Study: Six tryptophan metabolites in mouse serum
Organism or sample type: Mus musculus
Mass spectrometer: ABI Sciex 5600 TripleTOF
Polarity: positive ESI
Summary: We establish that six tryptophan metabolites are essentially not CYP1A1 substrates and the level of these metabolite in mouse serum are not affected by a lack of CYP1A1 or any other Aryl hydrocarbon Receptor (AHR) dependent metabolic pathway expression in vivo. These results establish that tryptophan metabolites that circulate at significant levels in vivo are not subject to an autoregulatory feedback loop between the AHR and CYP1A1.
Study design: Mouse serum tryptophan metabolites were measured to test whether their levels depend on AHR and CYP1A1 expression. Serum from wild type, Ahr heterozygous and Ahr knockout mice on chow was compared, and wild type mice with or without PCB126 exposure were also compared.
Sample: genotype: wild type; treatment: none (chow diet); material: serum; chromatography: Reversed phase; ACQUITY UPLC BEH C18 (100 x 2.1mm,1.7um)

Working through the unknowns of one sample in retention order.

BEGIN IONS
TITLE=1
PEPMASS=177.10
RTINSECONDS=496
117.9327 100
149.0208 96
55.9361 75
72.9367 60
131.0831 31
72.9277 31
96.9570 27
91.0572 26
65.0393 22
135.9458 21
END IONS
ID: Reads as inorganic or metal-containing ion. This scan alone may not settle the call.

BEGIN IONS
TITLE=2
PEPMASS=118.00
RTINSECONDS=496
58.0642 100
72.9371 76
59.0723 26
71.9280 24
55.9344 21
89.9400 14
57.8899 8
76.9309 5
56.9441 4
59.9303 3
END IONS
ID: Reads as inorganic or metal-containing ion.

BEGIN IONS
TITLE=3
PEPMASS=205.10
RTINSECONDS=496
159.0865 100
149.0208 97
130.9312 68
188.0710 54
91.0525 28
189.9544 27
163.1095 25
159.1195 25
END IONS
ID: Reads as inorganic or metal-containing ion. This scan alone may not settle the call. The spectrum may be mixed.

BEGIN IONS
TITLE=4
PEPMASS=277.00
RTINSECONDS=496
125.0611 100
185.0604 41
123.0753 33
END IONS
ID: Reads as inorganic or metal-containing ion. This scan alone may not settle the call.

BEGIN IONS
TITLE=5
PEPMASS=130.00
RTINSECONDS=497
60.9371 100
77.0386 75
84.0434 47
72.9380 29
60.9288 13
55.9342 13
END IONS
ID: Reads as inorganic or metal-containing ion. This scan alone may not settle the call.

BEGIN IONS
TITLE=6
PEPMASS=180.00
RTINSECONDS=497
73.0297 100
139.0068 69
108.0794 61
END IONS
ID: Reads as inorganic or metal-containing ion. This scan alone may not settle the call.

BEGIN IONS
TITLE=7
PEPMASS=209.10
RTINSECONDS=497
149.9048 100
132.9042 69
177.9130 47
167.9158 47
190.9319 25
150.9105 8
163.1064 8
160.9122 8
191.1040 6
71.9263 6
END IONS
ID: Reads as inorganic or metal-containing ion.

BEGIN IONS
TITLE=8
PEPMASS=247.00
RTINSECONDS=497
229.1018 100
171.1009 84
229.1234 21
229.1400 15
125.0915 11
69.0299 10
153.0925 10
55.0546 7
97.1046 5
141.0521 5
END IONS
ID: Reads as inorganic or metal-containing ion. This scan alone may not settle the call.

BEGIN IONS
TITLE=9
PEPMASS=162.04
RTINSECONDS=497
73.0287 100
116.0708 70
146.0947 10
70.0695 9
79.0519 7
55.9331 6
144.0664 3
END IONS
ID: Small ions: 73.0287 C3H5O2+. Formula: undetermined. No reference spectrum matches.

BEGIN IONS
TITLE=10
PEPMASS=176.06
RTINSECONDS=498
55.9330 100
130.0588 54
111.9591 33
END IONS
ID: Reads as inorganic or metal-containing ion. This scan alone may not settle the call.

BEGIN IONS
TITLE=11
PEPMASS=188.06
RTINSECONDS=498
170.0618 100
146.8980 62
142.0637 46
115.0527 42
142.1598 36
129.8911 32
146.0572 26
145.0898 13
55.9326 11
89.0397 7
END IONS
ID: Reads as inorganic or metal-containing ion. This scan alone may not settle the call.

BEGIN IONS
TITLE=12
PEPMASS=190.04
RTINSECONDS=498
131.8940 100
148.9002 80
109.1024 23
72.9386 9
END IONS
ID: Reads as inorganic or metal-containing ion. This scan alone may not settle the call.

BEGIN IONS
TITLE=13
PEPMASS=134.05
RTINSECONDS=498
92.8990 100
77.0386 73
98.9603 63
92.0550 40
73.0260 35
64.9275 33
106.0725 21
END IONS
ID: Reads as inorganic or metal-containing ion. This scan alone may not settle the call.

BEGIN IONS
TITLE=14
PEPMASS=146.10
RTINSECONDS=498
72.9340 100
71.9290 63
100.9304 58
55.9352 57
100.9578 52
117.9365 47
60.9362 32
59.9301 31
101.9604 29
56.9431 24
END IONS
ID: Reads as inorganic or metal-containing ion.

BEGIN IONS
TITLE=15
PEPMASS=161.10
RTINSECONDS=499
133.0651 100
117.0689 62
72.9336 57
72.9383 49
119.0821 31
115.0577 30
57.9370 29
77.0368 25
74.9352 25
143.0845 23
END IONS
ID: Reads as inorganic or metal-containing ion. This scan alone may not settle the call.

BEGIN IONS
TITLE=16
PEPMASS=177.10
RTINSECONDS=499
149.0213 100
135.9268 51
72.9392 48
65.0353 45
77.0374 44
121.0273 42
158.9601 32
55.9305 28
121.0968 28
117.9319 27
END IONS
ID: Reads as inorganic or metal-containing ion. This scan alone may not settle the call.

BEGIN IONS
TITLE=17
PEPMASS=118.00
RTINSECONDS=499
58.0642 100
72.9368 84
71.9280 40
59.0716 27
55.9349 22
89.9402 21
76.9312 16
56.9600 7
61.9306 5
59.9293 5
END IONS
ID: Reads as inorganic or metal-containing ion.

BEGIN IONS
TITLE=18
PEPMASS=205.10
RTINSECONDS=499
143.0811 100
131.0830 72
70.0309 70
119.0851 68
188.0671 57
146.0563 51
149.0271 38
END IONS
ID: Reads as inorganic or metal-containing ion. This scan alone may not settle the call.

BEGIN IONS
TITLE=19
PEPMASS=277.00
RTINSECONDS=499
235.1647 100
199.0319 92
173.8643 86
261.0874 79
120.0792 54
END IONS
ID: Reads as inorganic or metal-containing ion. This scan alone may not settle the call.

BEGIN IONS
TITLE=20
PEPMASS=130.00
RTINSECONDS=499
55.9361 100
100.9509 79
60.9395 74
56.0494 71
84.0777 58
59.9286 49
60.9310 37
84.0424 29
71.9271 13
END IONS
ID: Reads as inorganic or metal-containing ion. This scan alone may not settle the call.

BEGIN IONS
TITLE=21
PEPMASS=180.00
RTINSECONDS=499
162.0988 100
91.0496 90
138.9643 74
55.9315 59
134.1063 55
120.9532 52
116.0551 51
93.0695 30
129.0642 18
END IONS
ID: Reads as inorganic or metal-containing ion. This scan alone may not settle the call.

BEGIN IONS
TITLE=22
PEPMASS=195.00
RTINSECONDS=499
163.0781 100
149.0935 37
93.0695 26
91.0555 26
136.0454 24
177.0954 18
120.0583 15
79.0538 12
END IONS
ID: Formula: undetermined. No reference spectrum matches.

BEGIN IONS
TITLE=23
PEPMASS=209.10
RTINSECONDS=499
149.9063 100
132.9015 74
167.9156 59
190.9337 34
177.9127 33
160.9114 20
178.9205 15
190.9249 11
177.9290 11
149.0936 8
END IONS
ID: Reads as inorganic or metal-containing ion.

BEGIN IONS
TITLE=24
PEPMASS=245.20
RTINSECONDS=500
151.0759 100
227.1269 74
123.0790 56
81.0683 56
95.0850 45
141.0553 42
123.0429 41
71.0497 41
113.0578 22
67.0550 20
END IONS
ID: Reads as inorganic or metal-containing ion. This scan alone may not settle the call.

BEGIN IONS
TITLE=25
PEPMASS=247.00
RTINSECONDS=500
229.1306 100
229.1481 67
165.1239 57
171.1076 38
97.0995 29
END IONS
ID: Reads as inorganic or metal-containing ion. This scan alone may not settle the call.

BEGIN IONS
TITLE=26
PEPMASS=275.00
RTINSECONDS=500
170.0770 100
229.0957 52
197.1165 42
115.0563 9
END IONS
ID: Reads as inorganic or metal-containing ion. This scan alone may not settle the call.

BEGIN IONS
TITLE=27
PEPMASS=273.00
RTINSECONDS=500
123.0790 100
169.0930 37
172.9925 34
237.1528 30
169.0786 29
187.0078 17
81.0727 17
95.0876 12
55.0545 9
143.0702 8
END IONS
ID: Small ions: 55.0545 C4H7+. Formula: undetermined. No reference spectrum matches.

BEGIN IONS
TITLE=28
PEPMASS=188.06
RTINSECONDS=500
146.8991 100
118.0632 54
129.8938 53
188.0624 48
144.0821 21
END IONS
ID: Reads as inorganic or metal-containing ion. This scan alone may not settle the call.

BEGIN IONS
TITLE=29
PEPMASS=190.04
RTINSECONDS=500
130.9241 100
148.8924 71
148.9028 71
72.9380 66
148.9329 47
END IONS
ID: Reads as inorganic or metal-containing ion. This scan alone may not settle the call.

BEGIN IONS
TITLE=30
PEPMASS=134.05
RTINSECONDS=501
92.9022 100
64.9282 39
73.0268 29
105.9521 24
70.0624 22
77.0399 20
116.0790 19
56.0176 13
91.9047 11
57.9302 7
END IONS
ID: Reads as inorganic or metal-containing ion. This scan alone may not settle the call.

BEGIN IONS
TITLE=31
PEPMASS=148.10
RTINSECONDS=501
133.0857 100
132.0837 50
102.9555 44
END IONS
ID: Reads as inorganic or metal-containing ion. This scan alone may not settle the call.

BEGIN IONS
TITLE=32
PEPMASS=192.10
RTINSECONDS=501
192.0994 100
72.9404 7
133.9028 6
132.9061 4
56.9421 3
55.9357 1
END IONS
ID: Reads as inorganic or metal-containing ion. This scan alone may not settle the call.

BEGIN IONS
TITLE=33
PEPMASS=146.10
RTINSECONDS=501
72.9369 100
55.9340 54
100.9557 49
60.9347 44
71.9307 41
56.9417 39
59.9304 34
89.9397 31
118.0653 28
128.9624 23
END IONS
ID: Reads as inorganic or metal-containing ion.

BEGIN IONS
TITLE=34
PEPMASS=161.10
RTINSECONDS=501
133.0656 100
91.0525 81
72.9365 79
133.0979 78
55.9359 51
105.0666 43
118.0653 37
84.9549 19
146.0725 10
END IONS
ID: Reads as inorganic or metal-containing ion. This scan alone may not settle the call.
